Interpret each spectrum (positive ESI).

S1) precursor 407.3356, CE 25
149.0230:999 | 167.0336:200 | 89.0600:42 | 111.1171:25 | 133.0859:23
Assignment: Composition C22H47O6+; not identified further. Another ion of the same compound would help confirm this. The spectrum may be mixed. Retention time: 2.0 min.

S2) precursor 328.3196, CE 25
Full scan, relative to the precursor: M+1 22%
328.3200:999 [C20H42NO2+ (precursor)] | 146.1172:15 [C7H16NO2+] | 132.1018:11 [C6H14NO2+] | 230.0936:5
Assignment: Composition C20H42NO2+; not identified further. A better scan would help confirm this. Estimated probability 0.96. Retention time: 1.3 min.

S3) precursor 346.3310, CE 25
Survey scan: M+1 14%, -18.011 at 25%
346.3309:999 [C20H44NO3+ (precursor)] | 284.2943:115 [C18H38NO+ (C2H6O2 lost)] | 198.1269:24 | 80.9483:15 | 91.0545:12 [C7H7+] | 149.0598:11 | 328.3204:10 [C20H42NO2+ (H2O lost)] | 240.2320:9 | 90.9771:8 | 254.2472:6 | 278.8930:6 | 220.9335:6
Assignment: Tentatively 2-[2-(2-hydroxyethoxy)ethyl-tetradecylamino]ethanol, CCCCCCCCCCCCCCN(CCO)CCOCCO or a related isomer (C20H43NO3, [M+H]+). Estimated probability 0.64. Retention time: 1.6 min.
Chance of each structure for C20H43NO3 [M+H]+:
- 2-[2-(2-hydroxyethoxy)ethyl-tetradecylamino]ethanol, CCCCCCCCCCCCCCN(CCO)CCOCCO: 64%
- none of these: 36%

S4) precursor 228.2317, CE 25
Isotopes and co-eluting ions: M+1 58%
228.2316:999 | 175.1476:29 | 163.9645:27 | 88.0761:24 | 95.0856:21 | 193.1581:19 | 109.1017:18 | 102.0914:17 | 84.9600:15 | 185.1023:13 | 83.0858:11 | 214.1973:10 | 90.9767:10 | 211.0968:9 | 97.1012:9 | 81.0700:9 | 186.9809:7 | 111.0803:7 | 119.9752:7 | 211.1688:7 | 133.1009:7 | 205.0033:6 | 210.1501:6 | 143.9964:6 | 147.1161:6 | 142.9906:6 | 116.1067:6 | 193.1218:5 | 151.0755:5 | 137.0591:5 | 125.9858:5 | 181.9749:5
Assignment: Fragments with one fitting formula: 116.1067 C6H14NO+, 102.0914 C5H12NO+, 97.1012 C7H13+, 88.0761 C4H10NO+, 83.0858 C6H11+. Retention time: 1.9 min.

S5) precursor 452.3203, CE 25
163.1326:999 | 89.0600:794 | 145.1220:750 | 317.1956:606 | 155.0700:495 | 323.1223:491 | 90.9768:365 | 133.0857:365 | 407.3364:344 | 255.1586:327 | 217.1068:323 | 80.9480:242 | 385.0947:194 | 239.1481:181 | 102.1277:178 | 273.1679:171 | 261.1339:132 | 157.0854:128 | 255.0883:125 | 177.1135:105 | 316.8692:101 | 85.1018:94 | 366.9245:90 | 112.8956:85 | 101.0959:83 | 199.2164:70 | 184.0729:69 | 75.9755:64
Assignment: Fragments with one fitting formula: 163.1326 C8H19O3+, 155.0700 C8H11O3+, 145.1220 C8H17O2+, 133.0857 C6H13O3+, 102.1277 C6H16N+, 101.0959 C6H13O+, 89.0600 C4H9O2+. Possible markers: 133.0857 (polyethylene glycol unit), 89.0600 (polyethylene glycol unit). The spectrum may be mixed. Retention time: 1.3 min.

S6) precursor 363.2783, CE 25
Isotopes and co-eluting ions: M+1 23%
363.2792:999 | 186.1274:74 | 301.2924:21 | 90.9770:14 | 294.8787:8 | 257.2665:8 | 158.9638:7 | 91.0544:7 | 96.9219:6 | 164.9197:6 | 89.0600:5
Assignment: Tentative formulas, best first: C25H35N2+ (score 0.34, explains 32%). Fragments with one fitting formula: 91.0544 C7H7+, 89.0600 C4H9O2+. Retention time: 1.2 min.

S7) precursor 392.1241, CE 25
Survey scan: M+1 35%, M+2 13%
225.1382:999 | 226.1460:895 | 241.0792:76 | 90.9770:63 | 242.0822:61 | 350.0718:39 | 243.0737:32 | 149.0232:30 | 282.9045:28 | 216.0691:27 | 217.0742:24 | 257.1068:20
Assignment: Tentative formulas, best first: C16H21F3N3O3S+ (score 0.21, explains 72%); C16H23N3NaO5S+ (score 0.17, explains 72%). Retention time: 1.7 min.

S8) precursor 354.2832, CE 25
103.0755:999 [C5H11O2+] | 354.2798:224 | 90.9770:86 | 87.0443:68 [C4H7O2+] | 295.2625:63 | 175.1323:55 [C9H19O3+] | 285.0079:52 | 119.0703:42 [C5H11O3+] | 336.3257:41 | 95.0857:34 | 91.0579:32 | 80.9481:32 | 81.0702:31 | 101.0959:30 | 83.0858:29 | 163.1327:29 | 184.0741:26 | 309.2793:26 | 109.1009:22
Assignment: Best ion formula, uncertain: C17H40NO6+. Estimated probability 0.67. Retention time: 1.8 min.
Chance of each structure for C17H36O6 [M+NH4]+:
- CCCCOCCOCCOCOCCOCCOCCCC: 33%
- none of these: 67%

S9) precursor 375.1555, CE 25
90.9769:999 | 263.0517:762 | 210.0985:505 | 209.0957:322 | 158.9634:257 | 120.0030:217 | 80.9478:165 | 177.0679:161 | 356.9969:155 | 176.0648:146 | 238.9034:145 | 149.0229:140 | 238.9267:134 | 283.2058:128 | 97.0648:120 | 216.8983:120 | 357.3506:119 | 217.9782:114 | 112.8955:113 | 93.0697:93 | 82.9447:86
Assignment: Fragments with one fitting formula: 149.0229 C8H5O3+, 97.0648 C6H9O+, 93.0697 C7H9+. Retention time: 1.2 min.

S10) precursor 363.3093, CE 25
91.0545:999 [C7H7+] | 89.0600:502 | 133.0856:255 | 196.1117:200 | 195.1223:143 [C8H19O5+] | 181.1006:130 | 90.9770:106 | 85.1014:77 [C6H13+] | 106.0652:72 | 294.8785:59 | 158.9644:50 | 177.1113:46 | 271.0346:45 | 164.9202:44 | 107.0703:43 [C4H11O3+] | 151.0960:29 | 253.8643:27 | 195.0043:27 | 92.0576:27 | 271.8759:24 | 116.0530:23 | 266.8914:21
Assignment: Ion C20H43O5+, likely [M+H]+ of C20H42O5; structure open. Likely class: Organooxygen compounds. Estimated probability 0.79. The spectrum may be mixed. Retention time: 2.1 min.
Chance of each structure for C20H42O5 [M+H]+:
- 3,6,9,12-Tetraoxatetracosan-1-ol, CCCCCCCCCCCCOCCOCCOCCOCCO: 23%
- none of these: 77%

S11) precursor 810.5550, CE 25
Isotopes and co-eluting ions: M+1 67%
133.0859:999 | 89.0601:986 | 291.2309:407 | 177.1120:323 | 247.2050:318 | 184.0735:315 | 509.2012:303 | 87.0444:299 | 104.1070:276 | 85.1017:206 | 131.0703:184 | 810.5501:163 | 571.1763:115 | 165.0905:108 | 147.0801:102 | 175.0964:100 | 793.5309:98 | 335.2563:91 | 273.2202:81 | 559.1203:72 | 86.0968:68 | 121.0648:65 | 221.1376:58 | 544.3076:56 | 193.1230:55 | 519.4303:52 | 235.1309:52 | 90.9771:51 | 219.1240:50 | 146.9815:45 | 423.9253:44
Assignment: Fragments with one fitting formula: 147.0801 C10H11O+, 133.0859 C6H13O3+, 131.0703 C6H11O3+, 121.0648 C8H9O+, 104.1070 C5H14NO+, 89.0601 C4H9O2+, 87.0444 C4H7O2+, 86.0968 C5H12N+, 85.1017 C6H13+. Possible markers: 133.0859 (polyethylene glycol unit), 104.1070 (choline), 89.0601 (polyethylene glycol unit). Retention time: 1.5 min.

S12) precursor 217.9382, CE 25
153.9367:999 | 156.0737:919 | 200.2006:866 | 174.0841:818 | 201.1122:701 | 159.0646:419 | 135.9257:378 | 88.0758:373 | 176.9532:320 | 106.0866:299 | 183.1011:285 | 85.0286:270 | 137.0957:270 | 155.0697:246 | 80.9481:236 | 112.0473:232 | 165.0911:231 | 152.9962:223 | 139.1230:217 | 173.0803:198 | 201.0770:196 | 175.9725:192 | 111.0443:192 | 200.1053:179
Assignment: No confident match or formula. Retention time: 1.2 min.

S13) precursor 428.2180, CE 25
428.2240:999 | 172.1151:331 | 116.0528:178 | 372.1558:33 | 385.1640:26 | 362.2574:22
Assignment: Tentative formulas, best first: C24H34N3S2+ (score 0.43, explains 90%). Precursor loses C4H8 to 372.1558. Retention time: 1.1 min.

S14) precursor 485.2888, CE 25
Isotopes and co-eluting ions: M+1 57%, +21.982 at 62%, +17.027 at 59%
133.1009:999 [C10H13+] | 91.0545:47 [C7H7+ benzyl/tropylium] | 147.0802:24 | 89.0600:21
Assignment: Likely CCCc1ccc(C2OC(C(O)CO)C3OC(c4ccc(CCC)cc4)OC(CCC)C3O2)cc1 (C29H40O6, [M+H]+). Likely class: Benzene and substituted derivatives. Estimated probability 0.72. Retention time: 1.4 min.
Chance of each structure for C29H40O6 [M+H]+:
- CCCc1ccc(C2OC(C(O)CO)C3OC(c4ccc(CCC)cc4)OC(CCC)C3O2)cc1: 72%
- none of these: 28%

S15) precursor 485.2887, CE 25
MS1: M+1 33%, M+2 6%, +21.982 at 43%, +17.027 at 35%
133.1010:999 [C10H13+] | 91.0545:55 [C7H7+ benzyl/tropylium] | 147.0801:21
Assignment: Likely CCCc1ccc(C2OC(C(O)CO)C3OC(c4ccc(CCC)cc4)OC(CCC)C3O2)cc1 (C29H40O6, [M+H]+). Likely class: Benzene and substituted derivatives. Estimated probability 0.86. Retention time: 1.9 min.
Chance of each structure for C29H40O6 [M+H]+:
- CCCc1ccc(C2OC(C(O)CO)C3OC(c4ccc(CCC)cc4)OC(CCC)C3O2)cc1: 86%
- none of these: 14%

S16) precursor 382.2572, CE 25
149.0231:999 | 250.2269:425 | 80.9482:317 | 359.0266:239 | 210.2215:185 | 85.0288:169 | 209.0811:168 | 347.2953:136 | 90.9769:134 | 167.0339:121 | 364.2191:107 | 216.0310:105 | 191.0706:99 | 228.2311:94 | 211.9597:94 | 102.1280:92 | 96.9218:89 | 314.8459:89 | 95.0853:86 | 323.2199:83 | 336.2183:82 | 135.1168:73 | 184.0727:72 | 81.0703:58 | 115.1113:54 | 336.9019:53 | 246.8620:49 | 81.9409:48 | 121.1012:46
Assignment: Fragments with one fitting formula: 135.1168 C10H15+, 102.1280 C6H16N+, 95.0853 C7H11+, 85.0288 C4H5O2+, 81.0703 C6H9+. Retention time: 1.3 min.

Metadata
Species: Homo sapiens
MS platform: ABI Sciex 6600 TripleTOF
Material: Cultured cells
Genotype: wild type
Strain: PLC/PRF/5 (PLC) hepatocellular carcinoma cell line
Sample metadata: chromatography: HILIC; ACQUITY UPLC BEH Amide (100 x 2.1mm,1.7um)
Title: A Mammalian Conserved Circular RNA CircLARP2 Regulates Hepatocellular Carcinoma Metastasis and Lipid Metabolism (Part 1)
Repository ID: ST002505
